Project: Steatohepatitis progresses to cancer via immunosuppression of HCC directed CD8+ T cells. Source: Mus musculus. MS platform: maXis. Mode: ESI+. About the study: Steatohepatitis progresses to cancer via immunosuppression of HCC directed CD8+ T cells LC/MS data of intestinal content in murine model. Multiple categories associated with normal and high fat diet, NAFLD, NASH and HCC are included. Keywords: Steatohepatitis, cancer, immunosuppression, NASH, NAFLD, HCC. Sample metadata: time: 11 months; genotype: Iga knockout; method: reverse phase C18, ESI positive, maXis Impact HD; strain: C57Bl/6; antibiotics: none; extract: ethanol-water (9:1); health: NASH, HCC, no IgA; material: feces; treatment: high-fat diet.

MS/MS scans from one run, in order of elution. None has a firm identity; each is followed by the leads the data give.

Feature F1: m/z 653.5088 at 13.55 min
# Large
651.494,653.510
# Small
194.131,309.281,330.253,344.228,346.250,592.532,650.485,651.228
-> Ion formula probably C40H70NaO5+. Another ion of the same compound would help confirm this.

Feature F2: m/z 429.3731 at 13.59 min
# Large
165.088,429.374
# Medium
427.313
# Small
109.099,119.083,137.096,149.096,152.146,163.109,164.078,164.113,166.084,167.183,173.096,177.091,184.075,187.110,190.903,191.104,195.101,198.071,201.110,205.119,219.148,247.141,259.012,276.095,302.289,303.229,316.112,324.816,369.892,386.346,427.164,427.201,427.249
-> Ion formula C29H49O2+; adduct and structure open.

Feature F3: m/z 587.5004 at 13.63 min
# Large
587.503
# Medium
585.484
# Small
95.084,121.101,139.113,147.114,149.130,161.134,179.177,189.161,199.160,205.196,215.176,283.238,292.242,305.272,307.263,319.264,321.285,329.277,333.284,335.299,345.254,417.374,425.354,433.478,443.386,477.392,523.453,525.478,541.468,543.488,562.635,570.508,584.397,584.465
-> Ion formula probably C38H67O4+. This scan alone may not settle the call.

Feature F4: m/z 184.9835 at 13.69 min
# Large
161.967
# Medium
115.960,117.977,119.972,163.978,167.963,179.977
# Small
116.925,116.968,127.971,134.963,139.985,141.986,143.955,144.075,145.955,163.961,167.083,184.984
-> Likely inorganic or metal-containing ion. This scan alone may not settle the call. Estimated probability 0.67.

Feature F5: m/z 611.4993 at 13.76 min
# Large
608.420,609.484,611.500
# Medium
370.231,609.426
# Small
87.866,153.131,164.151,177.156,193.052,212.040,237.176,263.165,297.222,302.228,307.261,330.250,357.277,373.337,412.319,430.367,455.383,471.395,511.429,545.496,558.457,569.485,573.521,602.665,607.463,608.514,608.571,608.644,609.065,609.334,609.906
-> Ion formula probably C40H67O4+. This scan alone may not settle the call.

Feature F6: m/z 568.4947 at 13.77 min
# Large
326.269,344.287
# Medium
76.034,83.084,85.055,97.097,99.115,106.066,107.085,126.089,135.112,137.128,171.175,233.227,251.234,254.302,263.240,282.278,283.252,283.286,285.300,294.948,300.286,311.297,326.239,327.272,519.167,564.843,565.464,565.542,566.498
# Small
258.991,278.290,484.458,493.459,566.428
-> Ion formula probably C34H66NO5+. Much of the strong signal is not assigned to this ion.

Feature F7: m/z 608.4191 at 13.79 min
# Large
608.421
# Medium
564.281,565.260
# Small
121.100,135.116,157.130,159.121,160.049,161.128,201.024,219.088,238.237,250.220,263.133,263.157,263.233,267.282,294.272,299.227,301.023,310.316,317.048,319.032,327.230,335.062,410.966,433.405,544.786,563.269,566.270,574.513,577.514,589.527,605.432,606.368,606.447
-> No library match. No confident formula. Small ions: 135.116 C10H15+, 121.100 C9H13+.

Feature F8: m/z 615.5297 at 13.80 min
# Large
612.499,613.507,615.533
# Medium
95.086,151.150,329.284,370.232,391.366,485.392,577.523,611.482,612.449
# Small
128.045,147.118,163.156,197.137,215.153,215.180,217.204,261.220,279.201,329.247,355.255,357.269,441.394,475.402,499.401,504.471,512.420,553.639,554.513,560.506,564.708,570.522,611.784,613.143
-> Ion formula probably C40H71O4+. This scan alone may not settle the call. Much of the strong signal is not assigned to this ion.

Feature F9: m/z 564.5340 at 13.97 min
# Large
264.267 [C18H34N+],546.525 [C36H68NO2+]
# Medium
265.272,282.282,547.526,564.537 [C36H70NO3+ precursor]
# Small
121.101,137.134,169.196,173.074,173.095,243.144,252.266,253.269,256.263,262.255,266.268,270.274,283.258,300.294,310.314,311.291 [C20H39O2+],312.255,330.260,357.274,378.742,382.227,479.328,500.459,517.516,545.488,546.460,548.528,554.878,561.291,561.480
-> Tentatively the lipid Cer 36:2;O2 (C36H69NO3, [M+H]+). This scan alone may not settle the call. Estimated probability 0.69.

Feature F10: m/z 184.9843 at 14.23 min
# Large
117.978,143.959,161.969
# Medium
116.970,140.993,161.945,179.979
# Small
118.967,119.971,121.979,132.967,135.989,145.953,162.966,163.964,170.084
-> Likely inorganic or metal-containing ion. Estimated probability 0.80.

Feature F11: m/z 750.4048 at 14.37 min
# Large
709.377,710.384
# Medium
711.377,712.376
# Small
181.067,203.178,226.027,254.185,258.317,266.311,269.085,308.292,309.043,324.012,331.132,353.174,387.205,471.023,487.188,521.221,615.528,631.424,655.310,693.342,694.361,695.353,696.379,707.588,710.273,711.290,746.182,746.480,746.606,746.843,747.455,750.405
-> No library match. Tentative formulas, best first: C39H60NO13+, score 0.21.

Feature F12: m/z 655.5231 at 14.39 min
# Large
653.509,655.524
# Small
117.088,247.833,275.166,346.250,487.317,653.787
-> Ion formula probably C40H72NaO5+. This scan alone may not settle the call.

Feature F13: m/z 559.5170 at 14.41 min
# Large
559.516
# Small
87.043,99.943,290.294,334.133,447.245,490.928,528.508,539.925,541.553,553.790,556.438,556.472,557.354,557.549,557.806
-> Ion formula C34H68N2NaO2+; adduct and structure open. Another ion of the same compound would help confirm this.

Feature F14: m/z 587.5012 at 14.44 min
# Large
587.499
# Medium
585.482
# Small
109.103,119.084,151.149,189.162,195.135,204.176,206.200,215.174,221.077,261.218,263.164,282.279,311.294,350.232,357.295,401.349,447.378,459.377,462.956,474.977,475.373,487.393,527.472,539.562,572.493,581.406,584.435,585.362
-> Ion formula probably C38H67O4+. This scan alone may not settle the call.

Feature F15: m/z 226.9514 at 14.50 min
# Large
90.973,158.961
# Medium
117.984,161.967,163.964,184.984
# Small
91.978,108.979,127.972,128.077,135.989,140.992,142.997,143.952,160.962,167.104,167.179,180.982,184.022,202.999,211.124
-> Likely inorganic or metal-containing ion. Estimated probability 0.80.
